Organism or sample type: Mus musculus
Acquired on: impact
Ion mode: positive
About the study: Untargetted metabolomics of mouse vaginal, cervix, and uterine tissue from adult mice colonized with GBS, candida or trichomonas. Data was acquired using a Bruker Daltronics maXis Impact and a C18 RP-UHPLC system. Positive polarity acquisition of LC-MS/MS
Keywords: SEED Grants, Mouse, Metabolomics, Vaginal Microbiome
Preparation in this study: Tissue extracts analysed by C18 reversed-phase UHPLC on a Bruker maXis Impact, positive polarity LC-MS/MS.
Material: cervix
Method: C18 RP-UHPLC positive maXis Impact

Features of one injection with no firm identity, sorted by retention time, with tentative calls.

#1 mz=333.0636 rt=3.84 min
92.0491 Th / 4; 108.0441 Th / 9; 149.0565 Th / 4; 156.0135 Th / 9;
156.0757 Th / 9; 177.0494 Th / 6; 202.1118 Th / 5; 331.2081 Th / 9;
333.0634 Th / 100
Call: Likely formula C12H14N4O4S ([M+Na]+, ion C12H14N4NaO4S+).

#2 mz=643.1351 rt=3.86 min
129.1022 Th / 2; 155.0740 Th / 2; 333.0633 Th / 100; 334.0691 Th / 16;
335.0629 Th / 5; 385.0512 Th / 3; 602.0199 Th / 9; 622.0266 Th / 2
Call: Tentative composition C24H28N8NaO8S2+. (p = 0.79)

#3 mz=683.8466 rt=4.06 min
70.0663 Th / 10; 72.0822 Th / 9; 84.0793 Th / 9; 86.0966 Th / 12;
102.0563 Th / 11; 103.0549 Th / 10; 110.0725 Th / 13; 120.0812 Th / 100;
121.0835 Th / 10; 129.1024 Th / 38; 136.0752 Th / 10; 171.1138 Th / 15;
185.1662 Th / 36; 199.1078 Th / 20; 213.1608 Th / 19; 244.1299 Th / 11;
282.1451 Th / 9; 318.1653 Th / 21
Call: Small ions: 171.1138 C8H15N2O2+, 120.0812 C8H10N+, 103.0549 C8H7+, 86.0966 C5H12N+. Often a marker: 120.0812 (phenylalanine immonium); isomers are possible. No formula scored well. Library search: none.

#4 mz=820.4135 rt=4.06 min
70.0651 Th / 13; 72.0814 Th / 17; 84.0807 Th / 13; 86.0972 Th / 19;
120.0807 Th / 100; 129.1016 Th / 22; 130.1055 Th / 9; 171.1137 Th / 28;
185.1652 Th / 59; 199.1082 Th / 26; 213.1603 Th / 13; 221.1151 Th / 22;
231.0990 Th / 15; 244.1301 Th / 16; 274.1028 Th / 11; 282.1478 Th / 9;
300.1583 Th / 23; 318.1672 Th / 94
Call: Small ions: 171.1137 C8H15N2O2+, 120.0807 C8H10N+, 86.0972 C5H12N+, 84.0807 C5H10N+, 72.0814 C4H10N+, 70.0651 C4H8N+. Often a marker: 120.0807 (phenylalanine immonium), 86.0972 (leucine or isoleucine immonium); isomers are possible. No formula scored well. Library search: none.

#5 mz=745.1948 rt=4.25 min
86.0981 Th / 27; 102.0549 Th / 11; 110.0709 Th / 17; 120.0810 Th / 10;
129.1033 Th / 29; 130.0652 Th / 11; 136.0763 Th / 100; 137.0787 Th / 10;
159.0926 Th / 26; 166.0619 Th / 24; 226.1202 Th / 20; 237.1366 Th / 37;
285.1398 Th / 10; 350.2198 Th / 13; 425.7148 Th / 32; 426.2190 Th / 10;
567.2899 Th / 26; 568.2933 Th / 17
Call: Small ions: 159.0926 C10H11N2+, 136.0763 C8H10NO+, 130.0652 C9H8N+, 129.1033 C6H13N2O+, 120.0810 C8H10N+, 102.0549 C4H8NO2+. Often a marker: 159.0926 (tryptophan immonium), 136.0763 (tyrosine immonium); isomers are possible. No formula scored well. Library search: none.

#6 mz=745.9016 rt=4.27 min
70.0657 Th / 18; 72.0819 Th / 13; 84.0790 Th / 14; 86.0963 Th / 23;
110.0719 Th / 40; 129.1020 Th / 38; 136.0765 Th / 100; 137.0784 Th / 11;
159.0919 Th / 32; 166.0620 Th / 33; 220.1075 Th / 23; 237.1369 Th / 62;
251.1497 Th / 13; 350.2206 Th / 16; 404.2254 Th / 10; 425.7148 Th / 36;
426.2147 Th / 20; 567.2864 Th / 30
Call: Small ions: 159.0919 C10H11N2+, 136.0765 C8H10NO+, 110.0719 C5H8N3+, 86.0963 C5H12N+, 70.0657 C4H8N+. Often a marker: 159.0919 (tryptophan immonium), 136.0765 (tyrosine immonium), 110.0719 (histidine immonium); isomers are possible. No formula scored well. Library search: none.

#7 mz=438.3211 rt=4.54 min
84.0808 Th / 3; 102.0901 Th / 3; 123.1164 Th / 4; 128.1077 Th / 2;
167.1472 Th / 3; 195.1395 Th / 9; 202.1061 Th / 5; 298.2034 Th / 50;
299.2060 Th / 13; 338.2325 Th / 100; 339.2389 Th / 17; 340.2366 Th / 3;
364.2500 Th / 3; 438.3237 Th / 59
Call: Candidate ion formulas, none certain: C25H44NO5+ (59% of fragment height). If C25H44NO5+: main product ions: 338.2325 C19H32NO4+, 298.2034 C16H28NO4+, 195.1395 C12H19O2+. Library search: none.

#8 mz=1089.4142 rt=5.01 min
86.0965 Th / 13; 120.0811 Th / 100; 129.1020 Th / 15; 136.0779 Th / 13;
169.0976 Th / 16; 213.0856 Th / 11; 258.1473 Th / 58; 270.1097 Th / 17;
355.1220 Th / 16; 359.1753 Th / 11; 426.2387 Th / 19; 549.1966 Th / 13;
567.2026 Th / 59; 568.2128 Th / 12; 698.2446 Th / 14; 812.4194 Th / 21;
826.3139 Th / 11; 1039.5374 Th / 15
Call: Small ions: 120.0811 C8H10N+, 86.0965 C5H12N+. Often a marker: 120.0811 (phenylalanine immonium); isomers are possible. No formula scored well. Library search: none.

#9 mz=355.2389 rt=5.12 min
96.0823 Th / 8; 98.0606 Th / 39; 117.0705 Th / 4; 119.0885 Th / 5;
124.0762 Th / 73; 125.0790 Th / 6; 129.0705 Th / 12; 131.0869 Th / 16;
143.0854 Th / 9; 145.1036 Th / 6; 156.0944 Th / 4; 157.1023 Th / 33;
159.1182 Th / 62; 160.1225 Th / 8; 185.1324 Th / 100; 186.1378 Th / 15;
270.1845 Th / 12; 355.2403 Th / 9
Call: Tentative composition C22H31N2O2+. (p = 0.77).
Peaks: 98.0606 C5H8NO+; 117.0705 C9H9+; 124.0762 C7H10NO+; 129.0705 C10H9+; 131.0869 C10H11+; 143.0854 C11H11+; 157.1023 C12H13+; 159.1182 C12H15+; 185.1324 C14H17+; 355.2403 precursor

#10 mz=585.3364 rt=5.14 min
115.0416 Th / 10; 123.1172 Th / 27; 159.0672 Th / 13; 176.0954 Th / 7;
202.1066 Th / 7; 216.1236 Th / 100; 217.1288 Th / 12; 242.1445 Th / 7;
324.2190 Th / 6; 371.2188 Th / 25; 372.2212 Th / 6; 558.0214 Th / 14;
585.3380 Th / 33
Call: Small ions: 159.0672 C8H7N4+, 123.1172 C9H15+. No formula scored well. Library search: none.

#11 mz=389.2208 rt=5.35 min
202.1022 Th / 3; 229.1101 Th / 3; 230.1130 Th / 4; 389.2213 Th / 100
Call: Tentative composition C23H30N2NaO2+.

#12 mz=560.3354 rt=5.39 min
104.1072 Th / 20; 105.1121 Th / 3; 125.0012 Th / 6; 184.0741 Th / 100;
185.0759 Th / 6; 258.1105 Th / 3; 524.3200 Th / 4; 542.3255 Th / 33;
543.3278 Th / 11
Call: Likely formula C28H50NO8P ([M+H]+, ion C28H51NO8P+). Likely class: Glycerophospholipids. (p = 0.99).
Peaks: 104.1072 C5H14NO+; 125.0012 C2H6O4P+; 184.0741 C5H15NO4P+; 542.3255 C28H49NO7P+ (H2O lost)

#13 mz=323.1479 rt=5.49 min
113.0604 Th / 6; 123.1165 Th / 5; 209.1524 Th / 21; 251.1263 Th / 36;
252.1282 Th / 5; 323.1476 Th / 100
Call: Tentative composition C15H24NaO6+. This scan alone may not settle the call. (p = 0.86).
Peaks: 113.0604 C6H9O2+; 123.1165 C9H15+; 209.1524 C11H22NaO2+; 251.1263 C12H20NaO4+ (C3H4O2 lost); 323.1476 precursor

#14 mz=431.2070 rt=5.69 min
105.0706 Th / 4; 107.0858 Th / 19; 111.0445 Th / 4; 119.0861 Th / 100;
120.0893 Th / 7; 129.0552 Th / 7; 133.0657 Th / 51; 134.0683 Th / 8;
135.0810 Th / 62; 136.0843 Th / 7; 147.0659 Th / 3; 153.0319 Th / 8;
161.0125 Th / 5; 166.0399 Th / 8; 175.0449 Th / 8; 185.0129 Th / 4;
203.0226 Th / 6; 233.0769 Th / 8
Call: Likely formula C24H30O7 ([M+H]+, ion C24H31O7+). (p = 0.85).
Peaks: 107.0858 C8H11+; 119.0861 C9H11+; 129.0552 C6H9O3+; 133.0657 C9H9O+; 135.0810 C9H11O+

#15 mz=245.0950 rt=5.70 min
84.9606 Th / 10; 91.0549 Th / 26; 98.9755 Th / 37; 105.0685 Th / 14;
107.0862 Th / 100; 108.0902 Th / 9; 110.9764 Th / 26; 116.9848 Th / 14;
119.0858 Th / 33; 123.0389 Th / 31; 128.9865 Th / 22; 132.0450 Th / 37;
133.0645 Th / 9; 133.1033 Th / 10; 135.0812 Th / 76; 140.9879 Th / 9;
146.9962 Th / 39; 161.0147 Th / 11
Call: Small ions: 135.0812 C9H11O+, 119.0858 C9H11+, 107.0862 C8H11+, 91.0549 C7H7+. Often a marker: 91.0549 (benzyl or tropylium); isomers are possible. No formula scored well. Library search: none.
